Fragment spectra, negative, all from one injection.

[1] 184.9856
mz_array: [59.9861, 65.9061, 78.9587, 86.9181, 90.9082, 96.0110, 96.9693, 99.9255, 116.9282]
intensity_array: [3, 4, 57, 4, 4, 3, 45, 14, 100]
Ion formula C3H6O7P-; adduct and structure open. Some main peaks are unassigned, so the spectrum may be mixed. The spectrum may be mixed. Retention time: 3.0 min. CE 35.

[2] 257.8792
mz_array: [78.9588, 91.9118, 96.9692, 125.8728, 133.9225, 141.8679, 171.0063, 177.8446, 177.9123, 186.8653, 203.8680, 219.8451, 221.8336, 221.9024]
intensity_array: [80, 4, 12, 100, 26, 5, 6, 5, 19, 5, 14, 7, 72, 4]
Reads as inorganic or metal-containing ion. (p = 0.65). Retention time: 1.1 min. CE 35.

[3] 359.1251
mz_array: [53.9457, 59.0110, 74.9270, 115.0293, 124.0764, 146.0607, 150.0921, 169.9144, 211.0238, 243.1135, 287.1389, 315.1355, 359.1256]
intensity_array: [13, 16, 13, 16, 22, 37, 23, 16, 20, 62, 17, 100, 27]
Likely formula C18H20N2O6 ([M-H]-, ion C18H19N2O6-). Likely class: Tetrapyrroles and derivatives. (p = 0.93). Retention time: 7.7 min. CE 35.
Chance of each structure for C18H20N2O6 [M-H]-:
CC1=C(CCC(=O)O)C(=Cc2[nH]c(C=O)c(C)c2CCC(=O)O)NC1=O (in silico) 0.12
none of these 0.88
Peak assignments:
359.1256 = C18H19N2O6- (precursor)
287.1389 = C16H19N2O3- (loss of C2O3)
243.1135 = C14H15N2O2- (loss of C4H4O4)
211.0238 = C9H7O6- (loss of C9H12N2)
150.0921 = C9H12NO-
146.0607 = C9H8NO-
124.0764 = C7H10NO-

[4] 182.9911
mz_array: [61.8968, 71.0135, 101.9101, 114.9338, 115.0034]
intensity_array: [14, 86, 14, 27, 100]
Tentatively Fumaric acid, O=C(O)C=CC(=O)O (C4H4O4, [M-H+HCOONa]-). Another ion of the same compound would help confirm this. (p = 0.58). Retention time: 3.0 min. CE 35.
Peak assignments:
115.0034 = C4H3O4- (loss of CHNaO2)
71.0135 = C3H3O2- (loss of C2HNaO4)

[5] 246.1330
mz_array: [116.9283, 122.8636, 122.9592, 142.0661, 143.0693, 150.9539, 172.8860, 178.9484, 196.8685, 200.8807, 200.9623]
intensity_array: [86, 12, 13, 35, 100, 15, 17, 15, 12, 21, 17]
Ion formula C14H17N2O2-; adduct and structure open. What was isolated is the M+1 isotope of that ion. Retention time: 5.5 min. CE 35.

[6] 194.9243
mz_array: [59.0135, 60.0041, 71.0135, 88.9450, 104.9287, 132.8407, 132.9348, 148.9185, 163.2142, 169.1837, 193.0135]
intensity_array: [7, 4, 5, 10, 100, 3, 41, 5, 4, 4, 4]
Reads as inorganic or metal-containing ion. (p = 0.80). Retention time: 12.1 min. CE 35.

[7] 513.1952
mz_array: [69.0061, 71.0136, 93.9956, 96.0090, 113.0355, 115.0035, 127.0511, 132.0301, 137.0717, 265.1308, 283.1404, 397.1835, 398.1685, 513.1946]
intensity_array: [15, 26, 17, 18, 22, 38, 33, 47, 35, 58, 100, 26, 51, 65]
No confident match or formula. Retention time: 5.1 min. CE 35.

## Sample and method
Species: Homo sapiens
Acquired on: Thermo Fusion Tribrid Orbitrap
Preparation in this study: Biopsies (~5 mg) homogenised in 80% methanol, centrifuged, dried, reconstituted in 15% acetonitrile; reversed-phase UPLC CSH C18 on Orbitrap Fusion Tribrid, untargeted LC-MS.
Treatment: before FMT-AID
Material: colon biopsy
Clinical group: ulcerative colitis
Sample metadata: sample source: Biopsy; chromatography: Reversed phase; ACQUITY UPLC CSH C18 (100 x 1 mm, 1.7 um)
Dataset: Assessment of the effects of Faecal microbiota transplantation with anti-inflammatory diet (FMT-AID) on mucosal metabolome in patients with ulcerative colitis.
